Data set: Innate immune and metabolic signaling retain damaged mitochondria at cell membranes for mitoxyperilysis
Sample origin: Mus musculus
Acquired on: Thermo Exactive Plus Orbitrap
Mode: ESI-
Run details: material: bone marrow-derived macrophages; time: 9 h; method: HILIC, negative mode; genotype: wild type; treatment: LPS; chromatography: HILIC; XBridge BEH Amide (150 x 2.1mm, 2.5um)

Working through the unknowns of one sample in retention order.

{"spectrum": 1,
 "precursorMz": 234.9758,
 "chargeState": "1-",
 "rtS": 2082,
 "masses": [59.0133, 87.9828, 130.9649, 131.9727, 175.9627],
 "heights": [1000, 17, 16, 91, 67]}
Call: Fragments with one fitting formula: 59.0133 C2H3O2-. Ranked ion formulas (unconfirmed): C6H4ClN2O6- (score 0.24, explains 100%). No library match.

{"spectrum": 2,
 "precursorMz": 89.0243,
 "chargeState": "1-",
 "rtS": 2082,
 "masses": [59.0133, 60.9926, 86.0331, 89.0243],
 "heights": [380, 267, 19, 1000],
 "annotation": ["C2H3O2-", "CHO3-", "", "precursor"]}
Call: Best ion formula, uncertain: C3H5O3-. Confidence 0.76.

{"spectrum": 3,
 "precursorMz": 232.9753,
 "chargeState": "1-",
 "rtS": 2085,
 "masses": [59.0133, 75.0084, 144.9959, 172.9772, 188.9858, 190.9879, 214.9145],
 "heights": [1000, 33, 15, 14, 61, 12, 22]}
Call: Fragments with one fitting formula: 59.0133 C2H3O2-. Ranked ion formulas (unconfirmed): C7H5O7S- (score 0.59, explains 80%). Top candidate: [M-H]- of C7H6O7S. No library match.

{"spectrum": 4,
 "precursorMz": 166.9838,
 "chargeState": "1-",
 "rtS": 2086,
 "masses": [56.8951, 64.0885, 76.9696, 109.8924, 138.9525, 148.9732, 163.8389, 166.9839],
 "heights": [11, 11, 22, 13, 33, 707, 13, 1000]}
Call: Probably not a sample metabolite as such: iron adduct ion, FeC3H11O2S-. A better scan would help confirm this. Confidence 0.80.

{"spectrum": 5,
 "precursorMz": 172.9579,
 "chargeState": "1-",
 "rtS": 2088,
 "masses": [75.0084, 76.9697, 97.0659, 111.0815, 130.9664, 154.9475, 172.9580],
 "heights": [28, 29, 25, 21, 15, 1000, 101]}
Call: Likely inorganic or metal-containing ion. Confidence 0.80.

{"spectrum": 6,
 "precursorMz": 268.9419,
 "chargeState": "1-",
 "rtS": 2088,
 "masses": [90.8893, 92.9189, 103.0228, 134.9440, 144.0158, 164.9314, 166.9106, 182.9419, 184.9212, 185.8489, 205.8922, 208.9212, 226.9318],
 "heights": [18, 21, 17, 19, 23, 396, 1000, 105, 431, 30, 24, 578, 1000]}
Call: Likely inorganic or metal-containing ion. Confidence 0.80.

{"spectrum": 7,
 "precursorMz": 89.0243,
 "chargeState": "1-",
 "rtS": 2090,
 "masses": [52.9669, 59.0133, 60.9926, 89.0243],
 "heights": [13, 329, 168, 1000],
 "annotation": ["", "C2H3O2-", "CHO3-", "precursor"]}
Call: Ion C3H5O3-, likely [M-H]- of C3H6O3; structure open. Confidence 0.88.
Chance of each structure for C3H6O3 [M-H]-: oxetane-2,2-diol, OC1(O)CCO1, p=25% | 2-methyloxirane-2,3-diol, CC1(O)OC1O, p=9% | Glyceraldehyde, O=CC(O)CO, p=8% | Methoxyacetic acid, COCC(=O)O, p=7% | other, p=51%

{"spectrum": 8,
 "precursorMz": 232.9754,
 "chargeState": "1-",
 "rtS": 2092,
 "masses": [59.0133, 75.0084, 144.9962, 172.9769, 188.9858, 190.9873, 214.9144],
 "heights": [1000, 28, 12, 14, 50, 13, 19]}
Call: Fragments with one fitting formula: 59.0133 C2H3O2-. Ranked ion formulas (unconfirmed): C7H5O7S- (score 0.59, explains 86%). Top candidate: [M-H]- of C7H6O7S. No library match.

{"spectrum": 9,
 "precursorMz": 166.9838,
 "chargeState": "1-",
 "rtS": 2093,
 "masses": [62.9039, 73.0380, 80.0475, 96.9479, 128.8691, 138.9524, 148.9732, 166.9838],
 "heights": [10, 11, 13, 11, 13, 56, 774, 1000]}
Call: Likely inorganic or metal-containing ion. Confidence 0.65.

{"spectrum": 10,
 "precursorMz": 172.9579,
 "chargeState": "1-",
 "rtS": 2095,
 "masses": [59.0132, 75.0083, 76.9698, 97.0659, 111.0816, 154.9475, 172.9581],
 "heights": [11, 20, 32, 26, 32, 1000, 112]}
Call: Likely inorganic or metal-containing ion. Confidence 0.80.

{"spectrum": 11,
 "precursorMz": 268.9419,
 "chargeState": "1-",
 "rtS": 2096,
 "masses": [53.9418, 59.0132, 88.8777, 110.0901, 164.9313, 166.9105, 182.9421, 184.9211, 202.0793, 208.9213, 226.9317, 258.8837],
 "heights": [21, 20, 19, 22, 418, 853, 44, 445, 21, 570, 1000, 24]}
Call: Likely inorganic or metal-containing ion. Confidence 0.80.

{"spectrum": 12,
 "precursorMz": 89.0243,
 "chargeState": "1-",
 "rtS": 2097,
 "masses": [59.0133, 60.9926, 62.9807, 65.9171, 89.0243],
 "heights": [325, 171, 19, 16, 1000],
 "annotation": ["C2H3O2-", "CHO3-", "", "", "precursor"]}
Call: Best ion formula, uncertain: C3H5O3-. Confidence 0.77.

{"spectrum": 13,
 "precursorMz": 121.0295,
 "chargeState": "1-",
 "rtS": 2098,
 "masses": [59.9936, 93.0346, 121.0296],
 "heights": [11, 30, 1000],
 "annotation": ["", "C6H5O-", "precursor"]}
Call: Ion C7H5O2-, likely [M-H]- of C7H6O2; structure open. A better scan would help confirm this. Confidence 0.86.
Chance of each structure for C7H6O2 [M-H]-: 3-Hydroxybenzaldehyde, O=Cc1cccc(O)c1, p=30% | 2-Hydroxybenzaldehyde, O=Cc1ccccc1O, p=3% | other, p=67%

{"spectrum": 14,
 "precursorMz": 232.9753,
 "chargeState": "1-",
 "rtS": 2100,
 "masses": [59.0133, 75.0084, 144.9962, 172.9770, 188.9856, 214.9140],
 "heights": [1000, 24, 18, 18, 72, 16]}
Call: Fragments with one fitting formula: 59.0133 C2H3O2-. Ranked ion formulas (unconfirmed): C7H5O7S- (score 0.56, explains 93%). Top candidate: [M-H]- of C7H6O7S. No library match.

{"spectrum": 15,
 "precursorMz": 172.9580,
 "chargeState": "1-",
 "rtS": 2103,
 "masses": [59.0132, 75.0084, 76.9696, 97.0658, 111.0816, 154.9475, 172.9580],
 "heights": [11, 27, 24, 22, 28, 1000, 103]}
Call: Likely inorganic or metal-containing ion. Confidence 0.80.

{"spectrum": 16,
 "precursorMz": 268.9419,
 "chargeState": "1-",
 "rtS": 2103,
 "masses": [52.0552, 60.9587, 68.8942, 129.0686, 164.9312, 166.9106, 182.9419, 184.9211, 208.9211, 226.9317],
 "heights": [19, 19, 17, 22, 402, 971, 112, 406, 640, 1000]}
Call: Likely inorganic or metal-containing ion. Confidence 0.80.

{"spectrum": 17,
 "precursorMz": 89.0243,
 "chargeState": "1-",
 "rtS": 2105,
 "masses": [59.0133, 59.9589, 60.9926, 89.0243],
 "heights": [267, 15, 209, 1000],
 "annotation": ["C2H3O2-", "", "CHO3-", "precursor"]}
Call: Ion C3H5O3-, likely [M-H]- of C3H6O3; structure open. Confidence 0.88.
Chance of each structure for C3H6O3 [M-H]-: oxetane-2,2-diol, OC1(O)CCO1, p=24% | 2-(hydroxymethyl)oxiran-2-ol, OCC1(O)CO1, p=10% | Methoxyacetic acid, COCC(=O)O, p=8% | other, p=58%

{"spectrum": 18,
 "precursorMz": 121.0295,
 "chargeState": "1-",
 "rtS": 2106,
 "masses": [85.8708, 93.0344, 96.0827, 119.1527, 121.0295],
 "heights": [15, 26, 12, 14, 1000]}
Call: Ion C7H5O2-, likely [M-H]- of C7H6O2; structure open.

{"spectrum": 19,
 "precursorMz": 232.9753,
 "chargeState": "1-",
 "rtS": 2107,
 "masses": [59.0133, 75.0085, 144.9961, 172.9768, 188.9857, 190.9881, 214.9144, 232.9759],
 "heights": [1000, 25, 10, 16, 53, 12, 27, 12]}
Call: Fragments with one fitting formula: 59.0133 C2H3O2-. Ranked ion formulas (unconfirmed): C7H5O7S- (score 0.59, explains 85%). Top candidate: [M-H]- of C7H6O7S. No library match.

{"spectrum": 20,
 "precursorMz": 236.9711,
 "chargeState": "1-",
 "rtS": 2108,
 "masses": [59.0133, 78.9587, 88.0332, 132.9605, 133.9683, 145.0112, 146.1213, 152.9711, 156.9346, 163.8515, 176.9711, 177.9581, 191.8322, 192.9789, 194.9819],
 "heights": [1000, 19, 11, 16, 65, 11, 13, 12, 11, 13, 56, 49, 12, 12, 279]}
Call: Fragments with one fitting formula: 59.0133 C2H3O2-. Ranked ion formulas (unconfirmed): C6H5O8S- (score 0.67, explains 54%). Top candidate: [M-H]- of C6H6O8S. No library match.

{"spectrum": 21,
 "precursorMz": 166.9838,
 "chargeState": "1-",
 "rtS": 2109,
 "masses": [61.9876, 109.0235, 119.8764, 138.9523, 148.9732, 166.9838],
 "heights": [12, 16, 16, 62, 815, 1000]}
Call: Likely inorganic or metal-containing ion. Confidence 0.65.

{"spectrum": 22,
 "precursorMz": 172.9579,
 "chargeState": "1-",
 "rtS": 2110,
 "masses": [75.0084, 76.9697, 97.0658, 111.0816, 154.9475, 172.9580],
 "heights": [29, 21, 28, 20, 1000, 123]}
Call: Likely inorganic or metal-containing ion. Confidence 0.80.
